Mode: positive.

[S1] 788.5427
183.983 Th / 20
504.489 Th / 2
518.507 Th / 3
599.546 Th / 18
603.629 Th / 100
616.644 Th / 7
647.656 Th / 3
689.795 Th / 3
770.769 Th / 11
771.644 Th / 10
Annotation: Best ion formula, uncertain: C42H79NO10P+. A better scan would help confirm this. Much of the strong signal is not assigned to this ion. Retention 38.6 min.

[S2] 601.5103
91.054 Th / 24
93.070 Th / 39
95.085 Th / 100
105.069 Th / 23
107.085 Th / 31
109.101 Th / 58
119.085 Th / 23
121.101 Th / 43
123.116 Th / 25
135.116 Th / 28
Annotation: Tentative formulas, best first: C34H69N2O6+, score 0.42. Fragments with one fitting formula: 135.116 C10H15+, 123.116 C9H15+, 121.101 C9H13+, 119.085 C9H11+, 109.101 C8H13+, 107.085 C8H11+, 105.069 C8H9+, 95.085 C7H11+, 93.070 C7H9+, 91.054 C7H7+. Possible markers: 91.054 (benzyl or tropylium). Retention 38.8 min.

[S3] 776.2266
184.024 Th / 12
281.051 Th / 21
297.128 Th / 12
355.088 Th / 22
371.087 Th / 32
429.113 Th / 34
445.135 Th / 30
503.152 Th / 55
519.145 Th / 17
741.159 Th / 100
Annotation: Likely siloxane background ion. A better scan would help confirm this. Estimated probability 0.92. Retention 38.9 min.

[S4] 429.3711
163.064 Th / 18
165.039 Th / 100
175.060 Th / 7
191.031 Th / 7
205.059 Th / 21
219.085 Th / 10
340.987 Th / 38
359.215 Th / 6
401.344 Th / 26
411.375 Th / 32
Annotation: Composition C29H49O2+; not identified further. A better scan would help confirm this. Much of the strong signal is not assigned to this ion. Retention 39.6 min.

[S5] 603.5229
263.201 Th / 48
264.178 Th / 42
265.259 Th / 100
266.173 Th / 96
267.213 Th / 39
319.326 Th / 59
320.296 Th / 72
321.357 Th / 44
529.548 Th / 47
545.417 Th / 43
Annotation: Unknown. Retention 39.6 min.

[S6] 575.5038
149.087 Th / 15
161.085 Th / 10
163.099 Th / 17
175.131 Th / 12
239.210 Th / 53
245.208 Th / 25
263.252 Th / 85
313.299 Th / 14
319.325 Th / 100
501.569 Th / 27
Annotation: Not annotated. Retention 39.9 min.

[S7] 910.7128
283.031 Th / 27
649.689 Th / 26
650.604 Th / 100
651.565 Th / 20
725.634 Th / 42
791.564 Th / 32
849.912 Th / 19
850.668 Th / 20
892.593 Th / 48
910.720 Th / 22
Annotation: Best ion formula, uncertain: C56H96NO8+. This ion alone may not settle the call. Retention 39.9 min.

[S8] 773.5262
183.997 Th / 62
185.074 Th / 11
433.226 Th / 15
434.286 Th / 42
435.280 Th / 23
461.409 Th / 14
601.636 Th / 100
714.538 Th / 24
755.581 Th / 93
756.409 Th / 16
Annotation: Best ion formula, uncertain: C40H79NaO10P+. Much of the strong signal is not assigned to this ion. Retention 40.0 min.

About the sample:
Sample origin: Mus musculus
Instrument: LTQ Orbitrap Velos Pro
Study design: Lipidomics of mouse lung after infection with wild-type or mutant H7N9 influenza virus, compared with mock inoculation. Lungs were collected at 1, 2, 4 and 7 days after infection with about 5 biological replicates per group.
This injection: time: 7 days; material: lung; method: lipidomics LC-MS/MS positive mode, LTQ Orbitrap Velos Pro
Study: Mouse lung lipidomics response to a wild type infectious clone of H7N9 Influenza virus and mutants
